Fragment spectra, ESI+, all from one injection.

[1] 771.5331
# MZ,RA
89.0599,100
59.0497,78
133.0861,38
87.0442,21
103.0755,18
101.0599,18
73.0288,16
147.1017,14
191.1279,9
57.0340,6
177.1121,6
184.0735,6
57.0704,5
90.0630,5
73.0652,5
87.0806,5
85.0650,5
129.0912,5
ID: Ion formula probably C44H77NaO7P+. This ion alone may not settle the call. Estimated probability 0.66. It comes off at 7.0 min.
Peak formulas, by exact mass: 191.1279 C9H19O4+; 147.1017 C7H15O3+; 129.0912 C7H13O2+; 103.0755 C5H11O2+; 101.0599 C5H9O2+; 87.0806 C5H11O+; 87.0442 C4H7O2+; 85.0650 C5H9O+; 73.0652 C4H9O+; 73.0288 C3H5O2+; 59.0497 C3H7O+; 57.0704 C4H9+; 57.0340 C3H5O+

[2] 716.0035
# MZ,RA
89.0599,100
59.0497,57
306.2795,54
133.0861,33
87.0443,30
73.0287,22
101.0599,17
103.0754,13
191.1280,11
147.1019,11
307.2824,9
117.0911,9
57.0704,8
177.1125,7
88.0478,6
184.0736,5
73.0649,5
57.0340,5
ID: Low-mass fragments fit 89.0599 C4H9O2+, 87.0443 C4H7O2+, 73.0287 C3H5O2+, 59.0497 C3H7O+, 57.0704 C4H9+. Possible markers: 89.0599 (polyethylene glycol unit). No confident formula. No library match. It comes off at 8.3 min.

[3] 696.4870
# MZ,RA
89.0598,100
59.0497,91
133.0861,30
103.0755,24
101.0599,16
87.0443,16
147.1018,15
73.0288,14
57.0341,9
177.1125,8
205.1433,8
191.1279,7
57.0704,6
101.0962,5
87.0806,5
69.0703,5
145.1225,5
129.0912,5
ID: Ion formula probably C35H70NO12+. This ion alone may not settle the call. Estimated probability 0.52. It comes off at 7.0 min.
Peak formulas, by exact mass: 205.1433 C10H21O4+; 191.1279 C9H19O4+; 177.1125 C8H17O4+; 147.1018 C7H15O3+; 145.1225 C8H17O2+; 133.0861 C6H13O3+; 129.0912 C7H13O2+; 103.0755 C5H11O2+; 101.0962 C6H13O+; 101.0599 C5H9O2+; 89.0598 C4H9O2+; 87.0806 C5H11O+; 87.0443 C4H7O2+; 73.0288 C3H5O2+; 69.0703 C5H9+; 59.0497 C3H7O+; 57.0704 C4H9+; 57.0341 C3H5O+

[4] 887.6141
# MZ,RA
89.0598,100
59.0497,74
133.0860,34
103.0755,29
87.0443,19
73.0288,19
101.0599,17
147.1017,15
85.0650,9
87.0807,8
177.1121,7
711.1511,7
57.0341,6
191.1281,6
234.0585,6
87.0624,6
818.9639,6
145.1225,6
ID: Low-mass fragments fit 89.0598 C4H9O2+, 87.0443 C4H7O2+, 73.0288 C3H5O2+, 59.0497 C3H7O+, 57.0341 C3H5O+. Possible markers: 89.0598 (polyethylene glycol unit). No confident formula. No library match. It comes off at 7.1 min.

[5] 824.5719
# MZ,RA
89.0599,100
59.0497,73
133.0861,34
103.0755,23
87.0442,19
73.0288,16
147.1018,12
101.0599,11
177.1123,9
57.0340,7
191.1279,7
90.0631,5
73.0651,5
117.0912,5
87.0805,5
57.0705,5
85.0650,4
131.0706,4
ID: Low-mass fragments fit 89.0599 C4H9O2+, 87.0442 C4H7O2+, 73.0288 C3H5O2+, 59.0497 C3H7O+, 57.0340 C3H5O+. Possible markers: 89.0599 (polyethylene glycol unit). No confident formula. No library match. It comes off at 7.0 min.

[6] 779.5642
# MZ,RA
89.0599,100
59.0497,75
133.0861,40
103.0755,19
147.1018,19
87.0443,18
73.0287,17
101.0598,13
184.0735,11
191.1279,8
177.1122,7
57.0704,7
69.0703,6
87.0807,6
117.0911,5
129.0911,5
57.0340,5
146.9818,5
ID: Low-mass fragments fit 89.0599 C4H9O2+, 87.0443 C4H7O2+, 73.0287 C3H5O2+, 69.0703 C5H9+, 59.0497 C3H7O+, 57.0704 C4H9+, 57.0340 C3H5O+. Possible markers: 89.0599 (polyethylene glycol unit). No confident formula. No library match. It comes off at 6.9 min.

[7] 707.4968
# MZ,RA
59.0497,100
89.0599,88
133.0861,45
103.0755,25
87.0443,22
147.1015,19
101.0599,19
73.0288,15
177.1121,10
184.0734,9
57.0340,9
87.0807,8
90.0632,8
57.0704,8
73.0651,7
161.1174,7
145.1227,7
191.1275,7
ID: Ion formula probably C41H72O7P+. This ion alone may not settle the call. Estimated probability 0.61. It comes off at 7.3 min.
Peak formulas, by exact mass: 191.1275 C9H19O4+; 161.1174 C8H17O3+; 147.1015 C7H15O3+; 145.1227 C8H17O2+; 103.0755 C5H11O2+; 101.0599 C5H9O2+; 87.0807 C5H11O+; 87.0443 C4H7O2+; 73.0651 C4H9O+; 73.0288 C3H5O2+; 59.0497 C3H7O+; 57.0704 C4H9+; 57.0340 C3H5O+

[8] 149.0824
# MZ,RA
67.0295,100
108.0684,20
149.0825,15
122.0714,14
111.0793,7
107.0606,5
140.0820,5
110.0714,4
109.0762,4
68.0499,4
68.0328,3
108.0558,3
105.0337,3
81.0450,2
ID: C7H9N4+; most likely C7H8N4 as [M+H]+. No structure assigned. Estimated probability 0.78. It comes off at 7.4 min.
Peak formulas, by exact mass: 149.0825 precursor; 122.0714 C6H8N3+ (loss of HCN); 108.0684 C6H8N2+•; 107.0606 C6H7N2+ (loss of CH2N2); 67.0295 C3H3N2+ (loss of C4H6N2)
Candidates for C7H8N4 [M+H]+, with the chance of each: 0.22 (2,6-dimethylpyrimidin-4-yl)cyanamide, Cc1cc(NC#N)nc(C)n1; 0.14 (4,6-Dimethylpyrimidin-2-yl)cyanamide, Cc1cc(C)nc(NC#N)n1; 0.10 5,7-dimethyl-[1,2,4]triazolo[1,5-a]pyrimidine, Cc1cc(C)n2ncnc2n1; 0.54 something else

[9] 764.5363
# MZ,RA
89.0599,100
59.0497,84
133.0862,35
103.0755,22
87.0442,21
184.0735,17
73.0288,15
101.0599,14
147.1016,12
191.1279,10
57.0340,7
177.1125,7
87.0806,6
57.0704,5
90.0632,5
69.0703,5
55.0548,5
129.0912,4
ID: Low-mass fragments fit 89.0599 C4H9O2+, 87.0442 C4H7O2+, 73.0288 C3H5O2+, 59.0497 C3H7O+, 57.0704 C4H9+, 57.0340 C3H5O+. Possible markers: 89.0599 (polyethylene glycol unit). No confident formula. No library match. It comes off at 7.0 min.

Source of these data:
Instrument: Q Exactive
Sample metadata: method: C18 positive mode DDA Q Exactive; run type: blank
Dataset: Maternal Infant Mouse Antibiotics
